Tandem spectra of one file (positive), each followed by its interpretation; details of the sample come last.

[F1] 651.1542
{"peak_list": [[271.066,100,"C8H15O10+"],[272.140,15,"C17H20O3+•"],[313.015,1],[403.243,2],[433.199,5],[475.234,3],[501.165,2],[519.186,64,"C26H31O11+"],[520.245,13],[565.165,6]]}
Best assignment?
Ion formula probably C29H31O17+. A better scan would help confirm this. Estimated probability 0.83. RT = 47.7 min Energy setting: 35.
Structure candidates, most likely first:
Apigenin 7-O-(6''-malonyl-apiosyl-glucoside), O=C(O)CC(=O)OCC1OC(OCC2OC(Oc3cc(O)c4c(=O)cc(-c5ccc(O)cc5)oc4c3)C(O)C(O)C2O)C(O)C1O as [M+H]+: 13%
O=C(O)CC(=O)OCC1OC(Oc2cc3c(O)cc(O)cc3[o+]c2-c2ccc(O)cc2)C(OC2OCC(O)C(O)C2O)C(O)C1O as [M]+: 5%
Malonylapiin, O=C(O)CC(=O)OCC1OC(Oc2cc(O)c3c(=O)cc(-c4ccc(O)cc4)oc3c2)C(OC2OCC(O)(CO)C2O)C(O)C1O as [M+H]+: 5%
not listed: 77%

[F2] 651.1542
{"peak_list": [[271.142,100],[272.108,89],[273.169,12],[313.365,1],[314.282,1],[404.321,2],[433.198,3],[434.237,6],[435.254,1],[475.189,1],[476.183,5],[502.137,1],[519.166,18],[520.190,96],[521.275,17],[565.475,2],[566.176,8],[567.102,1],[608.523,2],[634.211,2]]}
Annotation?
Ion formula probably C29H31O17+. A better scan would help confirm this. Much of the strong signal is not assigned to this ion. RT = 47.7 min Energy setting: 35.

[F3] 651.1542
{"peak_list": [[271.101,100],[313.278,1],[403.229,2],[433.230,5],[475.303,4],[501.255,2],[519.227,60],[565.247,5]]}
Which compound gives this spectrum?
Ion formula probably C29H31O17+. A better scan would help confirm this. RT = 47.8 min Energy setting: 35.

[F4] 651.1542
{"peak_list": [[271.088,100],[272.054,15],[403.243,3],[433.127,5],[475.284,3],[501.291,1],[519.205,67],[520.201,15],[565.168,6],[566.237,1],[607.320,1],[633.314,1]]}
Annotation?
Ion formula probably C29H31O17+. A better scan would help confirm this. Much of the strong signal is not assigned to this ion. RT = 47.8 min Energy setting: 35.

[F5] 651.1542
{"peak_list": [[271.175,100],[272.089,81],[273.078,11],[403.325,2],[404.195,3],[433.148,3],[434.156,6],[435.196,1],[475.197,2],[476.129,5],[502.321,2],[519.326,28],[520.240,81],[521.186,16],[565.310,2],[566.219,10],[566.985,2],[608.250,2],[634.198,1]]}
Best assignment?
Ion formula probably C29H31O17+. A better scan would help confirm this. Much of the strong signal is not assigned to this ion. RT = 47.8 min Energy setting: 35.

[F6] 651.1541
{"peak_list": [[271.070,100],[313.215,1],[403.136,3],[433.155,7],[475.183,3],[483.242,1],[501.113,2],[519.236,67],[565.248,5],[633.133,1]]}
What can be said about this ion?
Ion formula probably C29H31O17+. A better scan would help confirm this. Much of the strong signal is not assigned to this ion. RT = 47.8 min Energy setting: 35.

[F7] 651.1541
{"peak_list": [[271.117,100,"C13H19O6+"],[272.182,15],[313.182,1],[403.240,3],[433.122,5],[475.292,4],[501.188,2],[519.192,62],[520.200,12],[565.126,6],[566.216,2]]}
Best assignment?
Ion formula probably C29H31O17+. A better scan would help confirm this. Estimated probability 0.83. RT = 47.8 min Energy setting: 35.
Structure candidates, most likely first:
Apigenin 7-O-(6''-malonyl-apiosyl-glucoside), O=C(O)CC(=O)OCC1OC(OCC2OC(Oc3cc(O)c4c(=O)cc(-c5ccc(O)cc5)oc4c3)C(O)C(O)C2O)C(O)C1O as [M+H]+: 13%
O=C(O)CC(=O)OCC1OC(Oc2cc3c(O)cc(O)cc3[o+]c2-c2ccc(O)cc2)C(OC2OCC(O)C(O)C2O)C(O)C1O as [M]+: 5%
Malonylapiin, O=C(O)CC(=O)OCC1OC(Oc2cc(O)c3c(=O)cc(-c4ccc(O)cc4)oc3c2)C(OC2OCC(O)(CO)C2O)C(O)C1O as [M+H]+: 5%
not listed: 77%

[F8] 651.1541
{"peak_list": [[271.059,99,"C15H11O5+"],[272.083,100,"C19H12O2+•"],[273.190,10],[403.347,1],[404.240,2],[433.098,3],[434.135,8],[475.261,2],[476.209,6],[477.224,1],[502.333,1],[519.290,28],[520.210,92],[521.260,17],[565.400,3],[566.177,10],[567.106,2],[634.261,2]]}
What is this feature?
Ion formula probably C29H31O17+. A better scan would help confirm this. Estimated probability 0.83. RT = 47.8 min Energy setting: 35.
Structure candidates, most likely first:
Apigenin 7-O-(6''-malonyl-apiosyl-glucoside), O=C(O)CC(=O)OCC1OC(OCC2OC(Oc3cc(O)c4c(=O)cc(-c5ccc(O)cc5)oc4c3)C(O)C(O)C2O)C(O)C1O as [M+H]+: 13%
O=C(O)CC(=O)OCC1OC(Oc2cc3c(O)cc(O)cc3[o+]c2-c2ccc(O)cc2)C(OC2OCC(O)C(O)C2O)C(O)C1O as [M]+: 5%
Malonylapiin, O=C(O)CC(=O)OCC1OC(Oc2cc(O)c3c(=O)cc(-c4ccc(O)cc4)oc3c2)C(OC2OCC(O)(CO)C2O)C(O)C1O as [M+H]+: 5%
not listed: 77%

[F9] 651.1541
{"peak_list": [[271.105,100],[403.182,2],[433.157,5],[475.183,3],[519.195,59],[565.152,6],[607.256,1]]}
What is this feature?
Ion formula probably C29H31O17+. A better scan would help confirm this. RT = 47.8 min Energy setting: 35.

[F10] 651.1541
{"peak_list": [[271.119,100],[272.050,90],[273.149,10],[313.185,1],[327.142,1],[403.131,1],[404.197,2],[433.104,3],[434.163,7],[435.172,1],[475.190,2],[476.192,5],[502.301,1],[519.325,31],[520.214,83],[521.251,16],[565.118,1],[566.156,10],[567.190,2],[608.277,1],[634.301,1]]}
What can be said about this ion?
Ion formula probably C29H31O17+. A better scan would help confirm this. RT = 47.8 min Energy setting: 35.

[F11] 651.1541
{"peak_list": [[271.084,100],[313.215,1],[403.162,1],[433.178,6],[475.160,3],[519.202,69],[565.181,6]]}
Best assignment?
Ion formula probably C29H31O17+. A better scan would help confirm this. Much of the strong signal is not assigned to this ion. RT = 47.9 min Energy setting: 35.

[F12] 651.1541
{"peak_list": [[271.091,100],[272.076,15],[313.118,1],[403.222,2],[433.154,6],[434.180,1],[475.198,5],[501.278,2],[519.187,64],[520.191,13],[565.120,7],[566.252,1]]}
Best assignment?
Ion formula probably C29H31O17+. A better scan would help confirm this. Much of the strong signal is not assigned to this ion. RT = 47.9 min Energy setting: 35.

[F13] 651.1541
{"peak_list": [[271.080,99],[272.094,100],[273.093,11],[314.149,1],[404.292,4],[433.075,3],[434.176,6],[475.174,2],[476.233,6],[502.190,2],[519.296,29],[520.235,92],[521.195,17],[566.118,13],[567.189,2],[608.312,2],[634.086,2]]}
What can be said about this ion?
Ion formula probably C29H31O17+. A better scan would help confirm this. Much of the strong signal is not assigned to this ion. RT = 47.9 min Energy setting: 35.

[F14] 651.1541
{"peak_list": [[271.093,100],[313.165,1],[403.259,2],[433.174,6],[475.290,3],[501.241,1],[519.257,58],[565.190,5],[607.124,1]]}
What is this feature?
Ion formula probably C29H31O17+. A better scan would help confirm this. Much of the strong signal is not assigned to this ion. RT = 47.9 min Energy setting: 35.

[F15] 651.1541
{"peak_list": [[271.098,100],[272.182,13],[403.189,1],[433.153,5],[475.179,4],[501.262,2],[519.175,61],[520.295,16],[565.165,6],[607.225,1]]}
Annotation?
Ion formula probably C29H31O17+. A better scan would help confirm this. RT = 47.9 min Energy setting: 35.

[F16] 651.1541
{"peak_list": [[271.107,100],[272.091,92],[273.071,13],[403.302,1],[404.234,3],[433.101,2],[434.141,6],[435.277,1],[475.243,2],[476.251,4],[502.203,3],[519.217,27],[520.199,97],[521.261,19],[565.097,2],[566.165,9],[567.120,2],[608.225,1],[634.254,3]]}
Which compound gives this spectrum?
Ion formula probably C29H31O17+. A better scan would help confirm this. Much of the strong signal is not assigned to this ion. RT = 47.9 min Energy setting: 35.

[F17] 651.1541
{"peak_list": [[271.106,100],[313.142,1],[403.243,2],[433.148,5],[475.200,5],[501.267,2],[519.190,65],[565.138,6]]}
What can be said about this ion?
Ion formula probably C29H31O17+. A better scan would help confirm this. Much of the strong signal is not assigned to this ion. RT = 47.9 min Energy setting: 35.

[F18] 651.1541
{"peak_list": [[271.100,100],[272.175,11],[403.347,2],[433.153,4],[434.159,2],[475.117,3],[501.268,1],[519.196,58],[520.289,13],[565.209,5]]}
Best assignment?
Ion formula probably C29H31O17+. A better scan would help confirm this. RT = 47.9 min Energy setting: 35.

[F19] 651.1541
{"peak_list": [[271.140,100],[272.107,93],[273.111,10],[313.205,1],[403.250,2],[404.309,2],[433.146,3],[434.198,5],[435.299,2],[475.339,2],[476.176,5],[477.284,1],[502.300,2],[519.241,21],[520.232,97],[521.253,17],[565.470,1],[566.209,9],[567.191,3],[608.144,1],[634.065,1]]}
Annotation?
Ion formula probably C29H31O17+. A better scan would help confirm this. Much of the strong signal is not assigned to this ion. RT = 47.9 min Energy setting: 35.

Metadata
Listed for the study as a whole: Petroselinum crispum, blank sample
Mass spectrometer: LTQ-FT (Thermo Fisher Scientific)
Sample metadata: tissue: root; cultivar: Paramount; treatment: cultivation shelf grown, 34S labeled
Title: LC-MS analysis of parsley
